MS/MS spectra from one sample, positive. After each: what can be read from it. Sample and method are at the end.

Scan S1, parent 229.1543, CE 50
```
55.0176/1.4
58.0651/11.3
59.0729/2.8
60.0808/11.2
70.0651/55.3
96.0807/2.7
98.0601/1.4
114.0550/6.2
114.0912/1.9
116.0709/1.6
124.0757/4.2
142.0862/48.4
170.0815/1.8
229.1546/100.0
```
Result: [M]+ of C11H21N2O3; best candidate, uncertain: Tmap, CC(C(=O)N1CCCC1C(=O)[O-])[N+](C)(C)C. Likely class: Carboxylic acids and derivatives. Estimated probability 0.70. Retention time: 6.2 min.
Ranked candidates for C11H20N2O3 [M]+: Tmap, CC(C(=O)N1CCCC1C(=O)[O-])[N+](C)(C)C (0.70); none of these (0.30)
Annotated peaks: 58.0651: C3H8N+; 60.0808: C3H10N+; 70.0651: C4H8N+; 96.0807: C6H10N+; 114.0550: C5H8NO2+; 124.0757: C7H10NO+; 142.0862: C7H12NO2+; 229.1546: C11H21N2O3+ (precursor)

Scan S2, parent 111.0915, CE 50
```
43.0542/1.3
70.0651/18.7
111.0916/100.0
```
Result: The ion is C6H11N2+. A better scan would help confirm this. Estimated probability 0.97. Retention time: 6.2 min.
Annotated peaks: 43.0542: C3H7+; 70.0651: C4H8N+; 111.0916: C6H11N2+ (precursor)

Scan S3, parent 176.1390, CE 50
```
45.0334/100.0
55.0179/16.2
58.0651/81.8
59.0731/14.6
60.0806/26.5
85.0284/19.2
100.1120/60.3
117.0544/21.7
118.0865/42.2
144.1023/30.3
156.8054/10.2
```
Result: Best ion formula, uncertain: C7H18N3O2+. A better scan would help confirm this. Estimated probability 0.81. The spectrum may be mixed. Retention time: 6.2 min.
Annotated peaks: 45.0334: C2H5O+; 55.0179: C3H3O+; 58.0651: C3H8N+; 60.0806: C3H10N+; 85.0284: C4H5O2+; 100.1120: C6H14N+; 118.0865: C5H12NO2+

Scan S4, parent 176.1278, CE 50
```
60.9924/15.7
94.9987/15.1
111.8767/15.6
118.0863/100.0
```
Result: C8H18NO3+; most likely C8H17NO3 as [M+H]+. No structure assigned. Estimated probability 0.74. Retention time: 6.2 min.
Annotated peaks: 60.9924: CHO3+; 118.0863: C5H12NO2+

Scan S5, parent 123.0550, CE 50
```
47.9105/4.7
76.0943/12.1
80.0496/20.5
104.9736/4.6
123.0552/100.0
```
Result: C6H7N2O+; most likely C6H6N2O as [M+H]+. No structure assigned. Retention time: 6.2 min.

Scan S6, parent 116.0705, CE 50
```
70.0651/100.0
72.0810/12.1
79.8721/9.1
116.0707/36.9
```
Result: C5H10NO2+; most likely C5H9NO2 as [M+H]+. No structure assigned. Likely class: Carboxylic acids and derivatives. Estimated probability 0.82. Retention time: 6.2 min.
Ranked candidates for C5H9NO2 [M+H]+: Proline, O=C(O)C1CCCN1 (0.18); Allylglycine, C=CCC(N)C(=O)O (0.03); none of these (0.79)
Annotated peaks: 70.0651: C4H8N+; 72.0810: C4H10N+; 116.0707: C5H10NO2+ (precursor)

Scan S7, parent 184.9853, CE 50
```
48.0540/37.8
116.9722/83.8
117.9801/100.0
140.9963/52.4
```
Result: Likely inorganic or metal-containing ion. A better scan would help confirm this. Estimated probability 0.78. Retention time: 6.2 min.

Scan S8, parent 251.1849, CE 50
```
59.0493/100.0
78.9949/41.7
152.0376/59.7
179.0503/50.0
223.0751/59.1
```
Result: Best ion formula, uncertain: C12H27O5+. A better scan would help confirm this. The spectrum may be mixed. Retention time: 6.3 min.

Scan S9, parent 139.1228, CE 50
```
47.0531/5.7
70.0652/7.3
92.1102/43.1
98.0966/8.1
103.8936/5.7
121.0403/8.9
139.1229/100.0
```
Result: The ion is C8H15N2+. A better scan would help confirm this. The spectrum may be mixed. Retention time: 6.3 min.

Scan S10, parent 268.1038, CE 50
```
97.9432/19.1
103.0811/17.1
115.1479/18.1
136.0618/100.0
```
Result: Best ion formula, uncertain: C10H14N5O4+. Estimated probability 0.87. Retention time: 6.3 min.
Ranked candidates for C10H13N5O4 [M+H]+: 2-(hydroxymethyl)-5-(2-imino-1H-purin-9-yl)oxolane-3,4-diol, N=c1nc2c(c[nH]1)ncn2C1OC(CO)C(O)C1O (0.15); Adenosine, Nc1ncnc2c1ncn2C1OC(CO)C(O)C1O (0.05); 2-(6-aminopurin-9-yl)oxane-3,4,5-triol, Nc1ncnc2c1ncn2C1OCC(O)C(O)C1O (0.03); none of these (0.77)
Annotated peaks: 136.0618: C5H6N5+

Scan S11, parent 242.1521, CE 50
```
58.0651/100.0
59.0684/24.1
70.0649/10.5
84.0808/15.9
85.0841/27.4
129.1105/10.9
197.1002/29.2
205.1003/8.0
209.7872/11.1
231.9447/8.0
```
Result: By mass alone: 84.0808 C5H10N+, 70.0649 C4H8N+, 58.0651 C3H8N+. Often a marker: 84.0808 (lysine or pipecolate immonium); isomers are possible. The spectrum may be mixed. Retention time: 6.3 min.

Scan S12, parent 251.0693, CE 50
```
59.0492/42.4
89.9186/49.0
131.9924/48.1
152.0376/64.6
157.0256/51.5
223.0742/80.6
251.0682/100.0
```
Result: Best ion formula, uncertain: C8H15N2O5S+. Estimated probability 0.79. Retention time: 6.3 min.
Annotated peaks: 59.0492: C3H7O+; 131.9924: C3H2NO5+; 152.0376: C4H10NO3S+; 223.0742: C7H15N2O4S+; 251.0682: C8H15N2O5S+ (precursor)

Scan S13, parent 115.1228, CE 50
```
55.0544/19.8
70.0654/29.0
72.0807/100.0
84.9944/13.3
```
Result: C6H15N2+; most likely C6H14N2 as [M+H]+. No structure assigned. Estimated probability 0.73. Retention time: 6.3 min.
Ranked candidates for C6H14N2 [M+H]+: 2,4,5-trimethylimidazolidine, CC1NC(C)C(C)N1 (0.05); 2-methyl-1,3-diazepane, CC1NCCCCN1 (0.04); N'-ethenylbutane-1,4-diamine, C=CNCCCCN (0.04); 2-(aziridin-1-yl)-2-methylpropan-1-amine, CC(C)(CN)N1CC1 (0.03); none of these (0.84)
Annotated peaks: 55.0544: C4H7+; 70.0654: C4H8N+; 72.0807: C4H10N+

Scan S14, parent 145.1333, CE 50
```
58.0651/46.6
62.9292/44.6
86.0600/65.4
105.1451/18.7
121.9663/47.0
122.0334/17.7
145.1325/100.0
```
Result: The ion is C7H17N2O+. The spectrum may be mixed. Retention time: 6.3 min.

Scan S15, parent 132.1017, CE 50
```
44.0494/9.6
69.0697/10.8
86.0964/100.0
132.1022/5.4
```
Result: [M+H]+ of C6H13NO2; probably Leucine, CC(C)CC(N)C(=O)O or a near isomer. Estimated probability 0.83. Retention time: 6.3 min.
Ranked candidates for C6H13NO2 [M+H]+: Leucine, CC(C)CC(N)C(=O)O (0.83); none of these (0.17)
Annotated peaks: 44.0494: C2H6N+; 69.0697: C5H9+; 86.0964: C5H12N+; 132.1022: C6H14NO2+ (precursor)

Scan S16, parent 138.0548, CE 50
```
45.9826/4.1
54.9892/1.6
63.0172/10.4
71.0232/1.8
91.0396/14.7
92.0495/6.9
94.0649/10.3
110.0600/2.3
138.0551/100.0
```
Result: The ion is C7H8NO2+. Retention time: 6.3 min.

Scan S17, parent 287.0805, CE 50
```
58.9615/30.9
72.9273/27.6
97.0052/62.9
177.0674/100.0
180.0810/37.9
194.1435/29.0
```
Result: [M+H]+ of C9H20O6P2; best candidate, uncertain: CCC1(COP(C)(=O)OC)COP(C)(=O)OC1. A better scan would help confirm this. Estimated probability 0.51. Retention time: 6.3 min.
Ranked candidates for C9H20O6P2 [M+H]+: CCC1(COP(C)(=O)OC)COP(C)(=O)OC1 (0.51); none of these (0.49)
Annotated peaks: 97.0052: CH6O3P+; 177.0674: C7H14O3P+

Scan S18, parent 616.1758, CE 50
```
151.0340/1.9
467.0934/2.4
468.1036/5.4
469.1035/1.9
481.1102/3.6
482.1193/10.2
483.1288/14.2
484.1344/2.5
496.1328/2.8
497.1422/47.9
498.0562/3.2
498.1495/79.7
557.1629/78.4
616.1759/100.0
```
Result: Tentative formulas, best first: C28H30N3O13+ (88% of fragment height). Retention time: 6.3 min.

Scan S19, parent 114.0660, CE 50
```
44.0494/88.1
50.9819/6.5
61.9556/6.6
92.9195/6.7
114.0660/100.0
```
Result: C4H8N3O+; most likely C4H7N3O as [M+H]+. No structure assigned. Estimated probability 0.83. Retention time: 6.3 min.
Ranked candidates for C4H7N3O [M+H]+: Creatinine, CN1CC(=O)NC1=N (0.37); none of these (0.63)
Annotated peaks: 44.0494: C2H6N+; 114.0660: C4H8N3O+ (precursor)

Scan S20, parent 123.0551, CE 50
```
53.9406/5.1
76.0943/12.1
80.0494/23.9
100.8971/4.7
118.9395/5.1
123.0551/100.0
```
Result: C6H7N2O+; most likely C6H6N2O as [M+H]+. No structure assigned. Retention time: 6.3 min.

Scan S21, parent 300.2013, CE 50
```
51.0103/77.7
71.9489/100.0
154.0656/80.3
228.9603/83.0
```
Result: Best ion formula, uncertain: C12H30NO7+. A better scan would help confirm this. Some main peaks are unassigned, so the spectrum may be mixed. Retention time: 6.3 min.

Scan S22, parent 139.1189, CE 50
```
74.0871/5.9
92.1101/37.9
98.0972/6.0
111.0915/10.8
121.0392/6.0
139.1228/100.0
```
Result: Not annotated. The spectrum may be mixed. Retention time: 6.3 min.

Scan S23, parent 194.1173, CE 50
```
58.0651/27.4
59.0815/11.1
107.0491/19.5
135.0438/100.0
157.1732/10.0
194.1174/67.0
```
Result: Precursor loses C3H9N to 135.0438. By mass alone: 107.0491 C7H7O+, 58.0651 C3H8N+. Retention time: 6.3 min.

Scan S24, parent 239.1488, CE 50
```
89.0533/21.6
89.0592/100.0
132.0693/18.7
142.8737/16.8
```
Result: [M+H]+ of C10H22O6; best candidate, uncertain: pentaethylene glycol, OCCOCCOCCOCCOCCO. Estimated probability 0.52. Retention time: 6.3 min.
Ranked candidates for C10H22O6 [M+H]+: pentaethylene glycol, OCCOCCOCCOCCOCCO (0.52); none of these (0.48)
Annotated peaks: 89.0592: C4H9O2+

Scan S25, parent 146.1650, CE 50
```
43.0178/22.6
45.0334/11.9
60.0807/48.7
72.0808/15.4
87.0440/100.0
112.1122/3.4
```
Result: The ion is C7H20N3+. The spectrum may be mixed. Retention time: 6.3 min.

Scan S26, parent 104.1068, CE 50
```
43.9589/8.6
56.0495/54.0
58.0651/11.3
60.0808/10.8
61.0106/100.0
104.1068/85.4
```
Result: The ion is C5H14NO+. The spectrum may be mixed. Retention time: 6.3 min.

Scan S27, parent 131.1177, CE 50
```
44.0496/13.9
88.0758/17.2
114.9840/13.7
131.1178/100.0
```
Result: C6H15N2O+; most likely C6H14N2O as [M+H]+. No structure assigned. Estimated probability 0.87. Retention time: 6.3 min.
Annotated peaks: 44.0496: C2H6N+; 88.0758: C4H10NO+; 131.1178: C6H15N2O+ (precursor)

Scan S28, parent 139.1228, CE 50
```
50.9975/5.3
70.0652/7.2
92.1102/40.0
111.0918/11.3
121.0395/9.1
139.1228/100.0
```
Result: The ion is C8H15N2+. The spectrum may be mixed. Retention time: 6.3 min.

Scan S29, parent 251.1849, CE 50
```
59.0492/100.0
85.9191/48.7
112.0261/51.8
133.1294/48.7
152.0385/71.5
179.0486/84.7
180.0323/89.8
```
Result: Best ion formula, uncertain: C12H27O5+. Some main peaks are unassigned, so the spectrum may be mixed. The spectrum may be mixed. Retention time: 6.3 min.

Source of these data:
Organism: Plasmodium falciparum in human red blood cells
MS platform: Thermo Orbitrap Exploris 240
This injection: time: 8 h; strain: PfD7-GFP; material: red blood cells; health: infected; dose: 41 µM; chromatography: HILIC; Atlantis Premier BEH Z-HILIC (100 x 2.1mm, 1.7um)
Dataset: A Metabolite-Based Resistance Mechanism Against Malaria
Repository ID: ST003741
